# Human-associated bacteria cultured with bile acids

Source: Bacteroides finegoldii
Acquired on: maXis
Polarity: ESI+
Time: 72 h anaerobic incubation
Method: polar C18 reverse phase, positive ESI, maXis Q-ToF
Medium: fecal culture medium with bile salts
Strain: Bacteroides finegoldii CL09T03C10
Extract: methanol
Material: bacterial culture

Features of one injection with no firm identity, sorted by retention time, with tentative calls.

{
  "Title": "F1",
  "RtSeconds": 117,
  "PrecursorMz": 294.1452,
  "peak_list": [[83.061, 156, "C4H7N2+"], [84.045, 405, "C4H6NO+"], [101.074, 106], [112.049, 63], [119.863, 47], [120.082, 999, "C8H10N+"], [136.062, 77], [136.076, 60, "C8H10NO+"], [147.111, 76], [149.068, 52], [166.087, 318, "C9H12NO2+"], [171.058, 49], [177.056, 48, "C10H9O3+"], [186.094, 72], [213.130, 50], [231.114, 162, "C13H15N2O2+"], [269.148, 49], [276.133, 224]]
}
[M+H]+ of C14H19N3O4; probably Gln-Phe, NC(=O)CCC(N)C(=O)NC(Cc1ccccc1)C(=O)O or a near isomer.
Ranked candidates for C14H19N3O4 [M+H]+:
  Gln-Phe, NC(=O)CCC(N)C(=O)NC(Cc1ccccc1)C(=O)O, p=0.70
  not listed, p=0.30

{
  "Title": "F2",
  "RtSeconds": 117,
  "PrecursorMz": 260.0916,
  "peak_list": [[84.044, 232, "C4H6NO+"], [85.032, 69], [93.069, 65], [98.986, 198], [103.055, 154, "C8H7+"], [109.993, 67], [111.089, 68], [116.962, 65], [121.065, 999, "C8H9O+"], [122.024, 74, "C6H4NO2+"], [122.067, 69], [132.100, 112], [140.035, 132, "C6H6NO3+"], [144.125, 90], [180.013, 69], [217.023, 72], [220.860, 72], [229.056, 69]]
}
C14H14NO4+; most likely C14H13NO4 as [M+H]+. No structure assigned.

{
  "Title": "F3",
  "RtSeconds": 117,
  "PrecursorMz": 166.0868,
  "peak_list": [[77.038, 75, "C6H5+"], [81.034, 88, "C5H5O+"], [84.961, 408], [90.905, 77], [91.054, 140, "C7H7+"], [93.069, 66], [98.957, 72], [102.968, 73], [103.055, 327, "C8H7+"], [104.056, 230], [107.038, 83], [109.029, 99, "C6H5O2+"], [116.967, 64], [120.081, 999, "C8H10N+"], [121.089, 136, "C8H11N+•"], [124.974, 88], [139.976, 72], [150.962, 73]]
}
C9H12NO2+; most likely C9H11NO2 as [M+H]+. No structure assigned.
Ranked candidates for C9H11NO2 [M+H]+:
  Phenylalanine, NC(Cc1ccccc1)C(=O)O, p=0.13
  not listed, p=0.87

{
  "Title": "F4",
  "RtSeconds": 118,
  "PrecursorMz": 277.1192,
  "peak_list": [[83.061, 146, "C4H7N2+"], [84.082, 88, "C5H10N+"], [91.054, 236, "C7H7+"], [100.022, 86], [105.071, 56, "C8H9+"], [109.064, 92], [110.070, 59], [114.053, 109], [116.071, 488, "C5H10NO2+"], [119.050, 159, "C8H7O+"], [120.081, 612, "C8H10N+"], [121.086, 99], [129.103, 80, "C6H13N2O+"], [132.063, 58], [136.076, 999, "C8H10NO+"], [154.130, 62], [183.915, 65], [201.048, 74]]
}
C14H17N2O4+; most likely C14H16N2O4 as [M+H]+. No structure assigned.

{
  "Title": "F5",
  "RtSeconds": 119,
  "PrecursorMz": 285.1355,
  "peak_list": [[95.062, 148, "C5H7N2+"], [95.086, 102, "C7H11+"], [108.046, 119], [110.072, 999, "C5H8N3+"], [111.073, 124], [116.071, 212, "C5H10NO2+"], [119.062, 116, "C7H7N2+"], [121.042, 136], [143.118, 216], [171.089, 116, "C6H11N4O2+"], [173.956, 104], [185.976, 102], [203.077, 122], [204.064, 102, "C9H8N4O2+•"], [212.118, 295], [224.126, 116], [257.138, 198], [285.140, 217]]
}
C15H17N4O2+; most likely C15H16N4O2 as [M+H]+. No structure assigned. A better scan would help confirm this.
Ranked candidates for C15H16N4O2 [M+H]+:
  CYCLO(-HIS-PHE), O=C1NC(Cc2cnc[nH]2)C(=O)NC1Cc1ccccc1, p=0.32
  not listed, p=0.68

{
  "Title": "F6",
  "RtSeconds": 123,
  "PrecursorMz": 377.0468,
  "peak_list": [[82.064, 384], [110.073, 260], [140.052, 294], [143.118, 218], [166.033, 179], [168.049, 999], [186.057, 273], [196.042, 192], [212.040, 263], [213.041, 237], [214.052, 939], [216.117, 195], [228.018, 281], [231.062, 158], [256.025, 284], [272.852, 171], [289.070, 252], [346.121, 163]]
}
No confident formula. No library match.

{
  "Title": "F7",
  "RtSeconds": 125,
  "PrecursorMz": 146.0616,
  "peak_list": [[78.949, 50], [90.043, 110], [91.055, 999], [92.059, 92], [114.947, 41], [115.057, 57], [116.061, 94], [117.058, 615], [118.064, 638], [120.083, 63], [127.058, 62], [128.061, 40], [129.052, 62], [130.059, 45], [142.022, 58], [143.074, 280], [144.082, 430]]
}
Low-mass fragments fit 91.055 C7H7+. Often a marker: 91.055 (benzyl or tropylium); isomers are possible. No confident formula. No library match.

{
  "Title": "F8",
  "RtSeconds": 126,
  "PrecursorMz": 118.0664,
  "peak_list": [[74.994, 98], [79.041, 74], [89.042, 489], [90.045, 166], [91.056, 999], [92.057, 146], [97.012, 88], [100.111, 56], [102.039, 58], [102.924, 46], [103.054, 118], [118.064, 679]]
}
Losses from the precursor: HCN to 91.056. Low-mass fragments fit 103.054 C8H7+. No confident formula. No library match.

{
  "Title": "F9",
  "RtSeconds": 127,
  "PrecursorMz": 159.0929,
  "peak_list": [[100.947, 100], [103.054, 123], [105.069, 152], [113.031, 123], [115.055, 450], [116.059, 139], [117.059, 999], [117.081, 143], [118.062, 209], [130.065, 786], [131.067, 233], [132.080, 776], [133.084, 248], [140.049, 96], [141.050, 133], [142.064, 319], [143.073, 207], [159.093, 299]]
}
Low-mass fragments fit 130.065 C9H8N+, 115.055 C9H7+, 103.054 C8H7+. Often a marker: 130.065 (indole methylene); isomers are possible. No confident formula. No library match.

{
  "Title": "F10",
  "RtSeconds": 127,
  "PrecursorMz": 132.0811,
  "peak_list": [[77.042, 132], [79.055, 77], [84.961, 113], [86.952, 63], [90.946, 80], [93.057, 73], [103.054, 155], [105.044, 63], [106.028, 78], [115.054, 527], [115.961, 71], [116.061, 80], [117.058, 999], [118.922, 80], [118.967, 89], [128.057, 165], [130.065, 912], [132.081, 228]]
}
Ion formula C9H10N+; adduct and structure open. A better scan would help confirm this.

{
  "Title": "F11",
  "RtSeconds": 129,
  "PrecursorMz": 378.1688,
  "peak_list": [[84.044, 245, "C4H6NO+"], [102.058, 344], [104.058, 75], [133.034, 325], [138.091, 150, "C8H12NO+"], [139.100, 108], [146.063, 100], [150.060, 352, "C5H12NO2S+"], [156.102, 250, "C8H14NO2+"], [168.048, 114, "C8H10NOS+"], [169.055, 72], [183.115, 777], [184.115, 121], [188.067, 100, "C6H10N3O4+"], [201.125, 999, "C9H17N2O3+"], [212.033, 79], [214.054, 111, "C9H12NO3S+"], [289.123, 73, "C12H21N2O4S+"]]
}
[M+H]+ of C15H27N3O6S; a weak lead is Glu-Val-Met, CSCCC(NC(=O)C(NC(=O)C(N)CCC(=O)O)C(C)C)C(=O)O or something close to it.
Ranked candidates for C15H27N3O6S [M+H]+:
  Glu-Val-Met, CSCCC(NC(=O)C(NC(=O)C(N)CCC(=O)O)C(C)C)C(=O)O, p=0.50
  not listed, p=0.50

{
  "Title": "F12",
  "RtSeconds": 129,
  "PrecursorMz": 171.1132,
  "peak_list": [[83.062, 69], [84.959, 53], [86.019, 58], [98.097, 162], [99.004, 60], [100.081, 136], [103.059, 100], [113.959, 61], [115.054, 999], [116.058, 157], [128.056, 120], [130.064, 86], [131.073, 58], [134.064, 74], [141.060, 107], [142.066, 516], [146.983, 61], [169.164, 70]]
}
Ion formula probably C8H15N2O2+. Some main peaks are unassigned, so the spectrum may be mixed.

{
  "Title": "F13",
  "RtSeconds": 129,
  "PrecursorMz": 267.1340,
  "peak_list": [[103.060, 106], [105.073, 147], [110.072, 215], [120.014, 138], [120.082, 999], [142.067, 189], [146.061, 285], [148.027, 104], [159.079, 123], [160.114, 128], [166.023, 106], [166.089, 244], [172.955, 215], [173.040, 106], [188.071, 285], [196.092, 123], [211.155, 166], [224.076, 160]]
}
Ion formula probably C13H19N2O4+.

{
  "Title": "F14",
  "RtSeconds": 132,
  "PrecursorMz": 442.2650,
  "peak_list": [[86.061, 184, "C4H8NO+"], [86.097, 692, "C5H12N+"], [110.072, 156, "C5H8N3+"], [116.069, 173], [127.087, 149, "C6H11N2O+"], [133.064, 161, "C7H7N3+•"], [134.067, 129], [141.137, 108], [153.107, 111], [184.104, 164], [210.077, 120, "C10H12NO4+"], [211.110, 141, "C10H15N2O3+"], [213.083, 161], [220.907, 106], [230.114, 999, "C9H16N3O4+"], [231.114, 154], [315.145, 118, "C13H21N3O6+•"], [406.187, 100]]
}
C20H36N5O6+; most likely C20H35N5O6 as [M+H]+. No structure assigned. A better scan would help confirm this.
Ranked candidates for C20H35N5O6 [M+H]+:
  CC(C)CC(N)C(=O)NC(C(=O)N1CCCC1C(=O)NC(CC(N)=O)C(=O)O)C(C)C (in silico), p=0.07
  CCC(C)C(N)C(=O)NC(C(=O)N1CCCC1C(=O)NC(CC(N)=O)C(=O)O)C(C)C (in silico), p=0.05
  not listed, p=0.88

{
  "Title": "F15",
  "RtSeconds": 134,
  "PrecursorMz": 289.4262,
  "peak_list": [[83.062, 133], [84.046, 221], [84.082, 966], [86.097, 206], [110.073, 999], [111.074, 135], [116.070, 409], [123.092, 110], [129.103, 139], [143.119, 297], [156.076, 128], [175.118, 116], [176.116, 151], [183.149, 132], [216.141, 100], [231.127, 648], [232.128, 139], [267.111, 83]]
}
Low-mass fragments fit 86.097 C5H12N+, 84.082 C5H10N+, 84.046 C4H6NO+. Often a marker: 86.097 (leucine or isoleucine immonium), 84.082 (lysine or pipecolate immonium), 84.046 (glutamate or glutamine fragment); isomers are possible. No confident formula. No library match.

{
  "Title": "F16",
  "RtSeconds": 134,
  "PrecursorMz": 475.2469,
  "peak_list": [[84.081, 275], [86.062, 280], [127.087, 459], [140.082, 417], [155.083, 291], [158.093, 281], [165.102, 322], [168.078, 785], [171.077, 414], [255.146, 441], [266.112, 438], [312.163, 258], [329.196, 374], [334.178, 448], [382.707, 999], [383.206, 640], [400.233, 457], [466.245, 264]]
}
Low-mass fragments fit 171.077 C7H11N2O3+, 168.078 C7H10N3O2+, 158.093 C6H12N3O2+, 140.082 C6H10N3O+, 84.081 C5H10N+. Often a marker: 84.081 (lysine or pipecolate immonium); isomers are possible. No confident formula. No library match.

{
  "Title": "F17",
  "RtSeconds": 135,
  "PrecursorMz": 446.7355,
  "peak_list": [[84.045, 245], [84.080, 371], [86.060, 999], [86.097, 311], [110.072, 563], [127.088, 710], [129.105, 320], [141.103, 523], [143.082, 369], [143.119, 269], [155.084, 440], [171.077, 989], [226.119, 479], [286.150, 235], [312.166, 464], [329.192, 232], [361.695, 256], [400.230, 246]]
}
Low-mass fragments fit 171.077 C7H11N2O3+, 143.119 C7H15N2O+, 143.082 C6H11N2O2+, 141.103 C7H13N2O+, 127.088 C6H11N2O+, 86.097 C5H12N+, 86.060 C4H8NO+, 84.080 C5H10N+, 84.045 C4H6NO+. Often a marker: 86.097 (leucine or isoleucine immonium), 84.080 (lysine or pipecolate immonium), 84.045 (glutamate or glutamine fragment); isomers are possible. No confident formula. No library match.

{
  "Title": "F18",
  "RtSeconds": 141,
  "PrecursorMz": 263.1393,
  "peak_list": [[84.045, 248, "C4H6NO+"], [84.081, 254, "C5H10N+"], [86.096, 576, "C5H12N+"], [91.055, 395, "C7H7+"], [104.053, 258], [113.107, 100], [119.049, 192], [120.081, 999, "C8H10N+"], [129.103, 284, "C6H13N2O+"], [132.081, 114, "C9H10N+"], [136.076, 709, "C8H10NO+"], [137.079, 148], [169.135, 193], [175.087, 240, "C10H11N2O+"], [197.128, 179], [203.085, 252], [245.099, 124], [263.142, 130, "precursor"]]
}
Ion formula probably C14H19N2O3+.

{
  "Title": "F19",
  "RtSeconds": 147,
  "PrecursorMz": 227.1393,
  "peak_list": [[84.045, 123, "C4H6NO+"], [86.061, 908, "C4H8NO+"], [86.098, 752, "C5H12N+"], [96.043, 148], [114.055, 409, "C5H8NO2+"], [114.092, 339, "C6H12NO+"], [124.113, 184, "C8H14N+"], [125.073, 169], [136.111, 157], [143.082, 76, "C6H11N2O2+"], [153.140, 573, "C9H17N2+"], [163.124, 75, "C10H15N2+"], [170.071, 128], [181.135, 292, "C10H17N2O+"], [183.092, 166], [199.145, 161, "C10H19N2O2+"], [212.036, 136], [227.140, 999, "precursor"]]
}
[M+H]+ of C11H18N2O3; probably cyclo(L-Leu-L-4-Hyp), CC(C)CC1NC(=O)C2CC(O)CN2C1=O or a near isomer.
Ranked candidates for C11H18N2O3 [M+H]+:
  cyclo(L-Leu-L-4-Hyp), CC(C)CC1NC(=O)C2CC(O)CN2C1=O, p=0.26
  CC(C)CC1NC(=O)C2C(O)CCN2C1=O, p=0.13
  CCC(C)C1NC(=O)C2CC(O)CN2C1=O, p=0.05
  not listed, p=0.56

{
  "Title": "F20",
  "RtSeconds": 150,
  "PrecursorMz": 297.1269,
  "peak_list": [[86.097, 98, "C5H12N+"], [104.054, 671, "C4H10NS+"], [106.049, 90], [110.072, 138], [120.081, 999, "C8H10N+"], [121.085, 162], [134.098, 355, "C9H12N+"], [135.105, 82], [136.075, 495], [162.063, 81], [166.058, 92], [166.086, 130], [189.063, 132], [203.118, 168, "C12H15N2O+"], [227.015, 79], [232.097, 78, "C13H14NO3+"], [234.117, 82], [253.120, 98]]
}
[M+H]+ of C14H20N2O3S; a weak lead is H-Met-Phe-OH, CSCCC(N)C(=O)NC(Cc1ccccc1)C(=O)O or something close to it. Class: Carboxylic acids and derivatives.

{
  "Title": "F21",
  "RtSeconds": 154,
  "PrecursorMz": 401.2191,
  "peak_list": [[86.097, 100, "C5H12N+"], [116.071, 443, "C5H10NO2+"], [127.088, 151, "C6H11N2O+"], [130.066, 401, "C9H8N+"], [132.080, 179], [144.083, 257], [159.093, 999, "C10H11N2+"], [184.117, 117], [186.128, 446, "C13H16N+"], [187.086, 655], [188.090, 160], [196.111, 116], [213.140, 332, "C14H17N2+"], [241.135, 672, "C15H17N2O+"], [242.135, 148], [258.160, 933, "C15H20N3O+"], [259.164, 168], [269.133, 96]]
}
[M+H]+ of C21H28N4O4; probably CC(C)C(NC(=O)C(N)Cc1c[nH]c2ccccc12)C(=O)N1CCCC1C(=O)O or a near isomer. Class: Carboxylic acids and derivatives.
Ranked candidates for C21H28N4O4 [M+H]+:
  CC(C)C(NC(=O)C(N)Cc1c[nH]c2ccccc12)C(=O)N1CCCC1C(=O)O, p=0.73
  not listed, p=0.27

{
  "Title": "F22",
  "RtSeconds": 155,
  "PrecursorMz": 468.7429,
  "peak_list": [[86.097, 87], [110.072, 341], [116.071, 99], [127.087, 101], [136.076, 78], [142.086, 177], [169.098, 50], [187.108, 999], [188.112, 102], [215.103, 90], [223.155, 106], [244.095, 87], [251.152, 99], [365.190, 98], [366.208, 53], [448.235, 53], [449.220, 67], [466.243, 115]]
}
Low-mass fragments fit 136.076 C8H10NO+, 116.071 C5H10NO2+, 110.072 C5H8N3+, 86.097 C5H12N+. Often a marker: 110.072 (histidine immonium); isomers are possible. No confident formula. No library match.

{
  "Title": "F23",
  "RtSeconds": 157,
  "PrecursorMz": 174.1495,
  "peak_list": [[84.961, 118], [86.097, 999, "C5H12N+"], [87.101, 66], [90.902, 75], [92.899, 115], [98.981, 37], [104.013, 56], [105.957, 42], [113.964, 46], [117.070, 57], [118.926, 49], [132.104, 48], [133.111, 46], [135.090, 43], [157.086, 39]]
}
C9H20NO2+; most likely C9H19NO2 as [M+H]+. No structure assigned. A better scan would help confirm this.

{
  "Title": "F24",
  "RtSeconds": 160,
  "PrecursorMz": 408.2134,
  "peak_list": [[84.045, 133, "C4H6NO+"], [86.097, 715, "C5H12N+"], [87.100, 90], [102.055, 300, "C4H8NO2+"], [116.072, 62], [120.081, 999, "C8H10N+"], [121.086, 96], [129.067, 69, "C5H9N2O2+"], [136.076, 140, "C8H10NO+"], [141.067, 116, "C6H9N2O2+"], [152.106, 54], [166.087, 268, "C9H12NO2+"], [170.118, 77, "C9H16NO2+"], [197.129, 424, "C10H17N2O2+"], [215.139, 838], [216.142, 76], [225.125, 106, "C11H17N2O3+"], [279.170, 44]]
}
[M+H]+ of C20H29N3O6; a weak lead is Glu-Ile-Phe, CCC(C)C(NC(=O)C(N)CCC(=O)O)C(=O)NC(Cc1ccccc1)C(=O)O or something close to it. Class: Polypeptides.
Ranked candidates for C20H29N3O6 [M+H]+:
  Glu-Leu-Phe, CC(C)CC(NC(=O)C(N)CCC(=O)O)C(=O)NC(Cc1ccccc1)C(=O)O, p=0.30
  Glu-Ile-Phe, CCC(C)C(NC(=O)C(N)CCC(=O)O)C(=O)NC(Cc1ccccc1)C(=O)O, p=0.28
  not listed, p=0.42

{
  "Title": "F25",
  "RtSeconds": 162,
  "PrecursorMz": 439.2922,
  "peak_list": [[84.045, 101, "C4H6NO+"], [86.097, 237, "C5H12N+"], [116.071, 176, "C5H10NO2+"], [120.082, 75, "C8H10N+"], [123.103, 56], [150.092, 49, "C9H12NO+"], [168.972, 49], [183.150, 999, "C10H19N2O+"], [184.151, 114], [185.162, 66], [187.101, 60], [211.147, 551], [212.151, 82], [220.107, 56], [229.145, 50], [231.061, 66], [291.172, 72, "C16H23N2O3+"], [308.975, 52]]
}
C22H39N4O5+; most likely C22H38N4O5 as [M+H]+. No structure assigned. Class: Polypeptides. A better scan would help confirm this.
Ranked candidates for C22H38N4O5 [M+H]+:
  CCC(C)C(N)C(=O)N1CCCC1C(=O)NC(CC(C)C)C(=O)N1CCCC1C(=O)O (in silico), p=0.06
  CC(C)CC(N)C(=O)N1CCCC1C(=O)NC(CC(C)C)C(=O)N1CCCC1C(=O)O (in silico), p=0.06
  CCC(C)C(NC(=O)C1CCCN1C(=O)C(N)CC(C)C)C(=O)N1CCCC1C(=O)O (in silico), p=0.04
  not listed, p=0.84
